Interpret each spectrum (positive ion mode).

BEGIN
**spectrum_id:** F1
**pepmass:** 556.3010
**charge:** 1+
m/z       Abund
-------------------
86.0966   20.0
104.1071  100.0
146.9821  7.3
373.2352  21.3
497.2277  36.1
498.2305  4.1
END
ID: Ion C26H48NNaO8P+, likely [M+Na]+ of C26H48NO8P; structure open. Class: Glycerophospholipids. Estimated probability 0.82. tR 5.1 min.
Structure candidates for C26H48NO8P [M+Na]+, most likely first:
0.12 CCCCCc1oc(CCCCCCC(=O)OCC(O)COP(=O)([O-])OCC[N+](C)(C)C)c(C)c1C (in silico)
0.05 CCCCCc1oc(CCCCCCC(=O)OC(CO)COP(=O)([O-])OCC[N+](C)(C)C)c(C)c1C (in silico)
0.83 something else
Annotated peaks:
86.0966 C5H12N+
104.1071 C5H14NO+
146.9821 C2H5NaO4P+
497.2277 C23H39NaO8P+ loss of C3H9N

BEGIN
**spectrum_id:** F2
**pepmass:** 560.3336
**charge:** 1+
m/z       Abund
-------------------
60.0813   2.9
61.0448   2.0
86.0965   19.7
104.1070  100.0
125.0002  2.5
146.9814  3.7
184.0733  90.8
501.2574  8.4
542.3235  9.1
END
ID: Tentative composition C28H51NO8P+. This ion alone may not settle the call. Estimated probability 0.75. tR 5.1 min.
Annotated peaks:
86.0965 C5H12N+
104.1070 C5H14NO+
184.0733 C5H15NO4P+
542.3235 C28H49NO7P+ loss of H2O

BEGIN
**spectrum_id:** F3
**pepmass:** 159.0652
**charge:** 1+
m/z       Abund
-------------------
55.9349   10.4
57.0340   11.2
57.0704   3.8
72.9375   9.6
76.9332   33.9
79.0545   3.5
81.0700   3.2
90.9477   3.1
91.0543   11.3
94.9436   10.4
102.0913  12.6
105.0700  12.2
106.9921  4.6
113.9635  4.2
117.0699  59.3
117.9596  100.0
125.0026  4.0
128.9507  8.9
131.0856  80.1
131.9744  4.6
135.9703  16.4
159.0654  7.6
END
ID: Tentative composition C7H11O4+. This scan alone may not settle the call. Some main peaks are unassigned, so the spectrum may be mixed. tR 5.1 min.

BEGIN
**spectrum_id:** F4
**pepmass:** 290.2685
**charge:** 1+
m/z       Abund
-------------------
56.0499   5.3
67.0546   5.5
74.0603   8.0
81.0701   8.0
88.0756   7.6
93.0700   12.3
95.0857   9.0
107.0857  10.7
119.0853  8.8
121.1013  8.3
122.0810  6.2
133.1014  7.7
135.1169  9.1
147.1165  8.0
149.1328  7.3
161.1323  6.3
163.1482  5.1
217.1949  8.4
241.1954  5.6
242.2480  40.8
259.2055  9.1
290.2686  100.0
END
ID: Tentative composition C16H36NO3+. Estimated probability 0.56. tR 5.1 min.
Annotated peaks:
56.0499 C3H6N+
67.0546 C5H7+
74.0603 C3H8NO+
81.0701 C6H9+
88.0756 C4H10NO+
93.0700 C7H9+
95.0857 C7H11+
107.0857 C8H11+
119.0853 C9H11+
121.1013 C9H13+
122.0810 C4H12NO3+
133.1014 C10H13+
135.1169 C10H15+
147.1165 C11H15+
149.1328 C11H17+
242.2480 C15H32NO+ loss of CH4O2
290.2686 precursor

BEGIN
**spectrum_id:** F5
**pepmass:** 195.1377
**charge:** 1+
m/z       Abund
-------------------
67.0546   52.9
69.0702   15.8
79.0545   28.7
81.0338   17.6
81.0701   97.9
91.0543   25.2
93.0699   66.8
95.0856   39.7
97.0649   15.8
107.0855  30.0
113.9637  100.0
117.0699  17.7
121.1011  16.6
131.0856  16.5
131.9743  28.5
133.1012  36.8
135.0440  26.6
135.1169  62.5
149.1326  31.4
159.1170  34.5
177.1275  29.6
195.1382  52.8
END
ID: Ion C12H19O2+, likely [M+H]+ of C12H18O2; structure open. Class: Lactones. Estimated probability 0.93. tR 5.1 min.
Annotated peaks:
67.0546 C5H7+
69.0702 C5H9+
79.0545 C6H7+
81.0338 C5H5O+
81.0701 C6H9+
91.0543 C7H7+
93.0699 C7H9+
95.0856 C7H11+
97.0649 C6H9O+ loss of C6H10O
107.0855 C8H11+ loss of C4H8O2
117.0699 C9H9+ loss of C3H10O2
121.1011 C9H13+ loss of C3H6O2
131.0856 C10H11+ loss of C2H8O2
133.1012 C10H13+ loss of C2H6O2
135.1169 C10H15+ loss of C2H4O2
149.1326 C11H17+ loss of CH2O2
159.1170 C12H15+ loss of 2 H2O
177.1275 C12H17O+ loss of H2O
195.1382 precursor

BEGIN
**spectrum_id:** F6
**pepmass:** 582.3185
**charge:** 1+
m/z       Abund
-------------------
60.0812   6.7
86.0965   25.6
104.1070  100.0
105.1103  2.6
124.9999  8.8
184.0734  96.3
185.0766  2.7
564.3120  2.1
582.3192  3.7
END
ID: Tentative composition C30H49NO8P+. Estimated probability 0.76. tR 5.1 min.
Annotated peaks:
60.0812 C3H10N+
86.0965 C5H12N+
104.1070 C5H14NO+
124.9999 C2H6O4P+
184.0734 C5H15NO4P+
582.3192 precursor

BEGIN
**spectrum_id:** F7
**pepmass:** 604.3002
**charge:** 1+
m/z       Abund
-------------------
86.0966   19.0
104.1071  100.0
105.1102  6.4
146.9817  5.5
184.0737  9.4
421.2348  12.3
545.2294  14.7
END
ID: Small ions: 104.1071 C5H14NO+, 86.0966 C5H12N+. Commonly read as 104.1071 (choline), though other structures fit. Ranked ion formulas (unconfirmed): C30H48NNaO8P+ (score 0.18, explains 86%). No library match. tR 5.1 min.

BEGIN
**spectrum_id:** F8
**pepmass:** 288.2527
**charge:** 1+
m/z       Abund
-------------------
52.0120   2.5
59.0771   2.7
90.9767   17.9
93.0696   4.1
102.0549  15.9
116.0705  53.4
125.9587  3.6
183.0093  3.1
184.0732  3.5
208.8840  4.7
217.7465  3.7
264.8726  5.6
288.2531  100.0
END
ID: Tentative composition C16H34NO3+. This scan alone may not settle the call. Estimated probability 0.76. tR 5.2 min.
Annotated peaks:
93.0696 C7H9+
102.0549 C4H8NO2+
116.0705 C5H10NO2+
288.2531 precursor

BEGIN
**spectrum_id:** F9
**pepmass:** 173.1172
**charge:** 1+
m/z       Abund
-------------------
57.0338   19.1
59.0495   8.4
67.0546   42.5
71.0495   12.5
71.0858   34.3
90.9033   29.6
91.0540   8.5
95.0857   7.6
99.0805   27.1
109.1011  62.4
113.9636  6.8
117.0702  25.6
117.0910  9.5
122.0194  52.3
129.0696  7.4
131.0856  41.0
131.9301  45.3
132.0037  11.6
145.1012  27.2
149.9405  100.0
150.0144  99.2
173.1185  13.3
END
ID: Ion C9H17O3+, likely [M+H]+ of C9H16O3; structure open. Some main peaks are unassigned, so the spectrum may be mixed. tR 5.2 min.

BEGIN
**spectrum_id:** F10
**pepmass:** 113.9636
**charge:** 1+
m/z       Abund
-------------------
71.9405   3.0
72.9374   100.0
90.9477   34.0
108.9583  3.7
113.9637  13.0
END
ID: Likely inorganic or metal-containing ion. Estimated probability 0.80. tR 5.2 min.

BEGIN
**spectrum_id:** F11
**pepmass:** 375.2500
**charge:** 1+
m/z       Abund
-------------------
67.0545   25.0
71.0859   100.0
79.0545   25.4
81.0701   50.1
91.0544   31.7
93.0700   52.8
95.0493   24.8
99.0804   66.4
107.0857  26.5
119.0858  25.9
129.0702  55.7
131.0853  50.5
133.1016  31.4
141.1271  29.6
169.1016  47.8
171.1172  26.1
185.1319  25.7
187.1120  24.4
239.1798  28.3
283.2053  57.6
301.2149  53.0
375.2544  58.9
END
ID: Small ions: 171.1172 C13H15+, 169.1016 C13H13+, 133.1016 C10H13+, 131.0853 C10H11+, 129.0702 C10H9+, 119.0858 C9H11+, 107.0857 C8H11+, 99.0804 C6H11O+, 95.0493 C6H7O+, 93.0700 C7H9+, 91.0544 C7H7+, 81.0701 C6H9+, 79.0545 C6H7+, 71.0859 C5H11+, 67.0545 C5H7+. Commonly read as 91.0544 (benzyl or tropylium), though other structures fit. Ranked ion formulas (unconfirmed): C21H36NaO4+ (score 0.11, explains 100%). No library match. tR 5.2 min.

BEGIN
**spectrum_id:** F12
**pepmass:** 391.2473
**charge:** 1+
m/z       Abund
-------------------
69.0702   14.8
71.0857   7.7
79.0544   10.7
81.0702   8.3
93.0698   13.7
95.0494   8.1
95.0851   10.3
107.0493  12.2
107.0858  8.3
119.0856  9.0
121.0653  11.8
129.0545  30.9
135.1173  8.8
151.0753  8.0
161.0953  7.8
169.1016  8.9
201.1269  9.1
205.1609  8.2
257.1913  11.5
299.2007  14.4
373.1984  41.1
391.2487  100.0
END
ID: Tentative composition C23H35O5+. Estimated probability 0.56. tR 5.2 min.
Structure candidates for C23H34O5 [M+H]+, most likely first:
0.04 CC=CC=CC(C)(O)CC=CC1C(O)CC(=O)C1CCC=CCCC(=O)OC
0.03 C=C(C)C=CC(C)(O)CC=CC1C(O)CC(=O)C1CCC=CCCC(=O)OC
0.03 C=CC(C)=CC(C)(O)CC=CC1C(O)CC(=O)C1CCC=CCCC(=O)OC
0.90 something else
Annotated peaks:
69.0702 C5H9+
71.0857 C5H11+
79.0544 C6H7+
81.0702 C6H9+
93.0698 C7H9+
95.0494 C6H7O+
95.0851 C7H11+
107.0493 C7H7O+
107.0858 C8H11+
119.0856 C9H11+
121.0653 C8H9O+
129.0545 C6H9O3+
135.1173 C10H15+
151.0753 C9H11O2+
161.0953 C11H13O+
169.1016 C13H13+
201.1269 C14H17O+
299.2007 C20H27O2+ loss of C3H8O3
391.2487 precursor

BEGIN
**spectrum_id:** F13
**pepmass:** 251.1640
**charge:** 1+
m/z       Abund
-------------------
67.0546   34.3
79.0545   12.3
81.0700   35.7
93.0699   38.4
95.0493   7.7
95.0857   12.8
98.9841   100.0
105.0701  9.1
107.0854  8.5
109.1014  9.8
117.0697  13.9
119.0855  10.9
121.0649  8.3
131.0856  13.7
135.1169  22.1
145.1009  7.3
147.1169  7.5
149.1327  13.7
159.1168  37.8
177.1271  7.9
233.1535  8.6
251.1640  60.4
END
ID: Composition C15H23O3+; not identified further. Estimated probability 1.00. tR 5.3 min.
Annotated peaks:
67.0546 C5H7+
79.0545 C6H7+
81.0700 C6H9+
93.0699 C7H9+
95.0493 C6H7O+
95.0857 C7H11+
105.0701 C8H9+
107.0854 C8H11+
109.1014 C8H13+
117.0697 C9H9+
119.0855 C9H11+
121.0649 C8H9O+
131.0856 C10H11+
135.1169 C10H15+
145.1009 C11H13+
147.1169 C11H15+
149.1327 C11H17+
159.1168 C12H15+ loss of C3H8O3
177.1271 C12H17O+ loss of C3H6O2
233.1535 C15H21O2+ loss of H2O
251.1640 precursor

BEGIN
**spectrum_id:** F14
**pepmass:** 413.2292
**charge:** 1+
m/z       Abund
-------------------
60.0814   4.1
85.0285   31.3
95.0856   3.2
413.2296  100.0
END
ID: Tentative composition C23H34NaO5+. This ion alone may not settle the call. Estimated probability 0.79. tR 5.3 min.
Annotated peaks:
85.0285 C4H5O2+
95.0856 C7H11+
413.2296 precursor

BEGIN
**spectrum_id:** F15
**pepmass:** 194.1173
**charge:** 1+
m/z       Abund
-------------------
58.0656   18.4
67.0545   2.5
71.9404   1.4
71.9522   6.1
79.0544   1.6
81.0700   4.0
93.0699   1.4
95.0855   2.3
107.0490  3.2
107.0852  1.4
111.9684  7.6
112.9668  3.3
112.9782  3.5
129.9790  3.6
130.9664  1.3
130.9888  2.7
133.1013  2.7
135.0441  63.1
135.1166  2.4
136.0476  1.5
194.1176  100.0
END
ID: Ion C11H16NO2+, likely [M]+ of C11H16NO2; structure open. Estimated probability 0.78. tR 5.3 min.
Structure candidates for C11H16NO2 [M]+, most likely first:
0.48 (4-carboxyphenyl)methyl-trimethylazanium, C[N+](C)(C)Cc1ccc(C(=O)O)cc1
0.03 (3-carboxyphenyl)methyl-trimethylazanium, C[N+](C)(C)Cc1cccc(C(=O)O)c1
0.49 something else
Annotated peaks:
58.0656 C3H8N+
81.0700 C6H9+
107.0490 C7H7O+ loss of C4H9NO
133.1013 C10H13+ loss of CH3NO2
135.0441 C8H7O2+ loss of C3H9N
194.1176 precursor

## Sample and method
Organism: Mus musculus
Instrument: Q Exactive
Preparation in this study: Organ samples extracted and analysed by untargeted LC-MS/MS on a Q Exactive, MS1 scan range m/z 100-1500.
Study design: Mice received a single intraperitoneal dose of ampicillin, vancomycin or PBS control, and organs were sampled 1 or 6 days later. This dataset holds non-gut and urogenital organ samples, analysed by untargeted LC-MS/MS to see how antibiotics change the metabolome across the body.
Material: heart
Sex: female
Study: ABX 3D Mouse Plates 22-28
Repository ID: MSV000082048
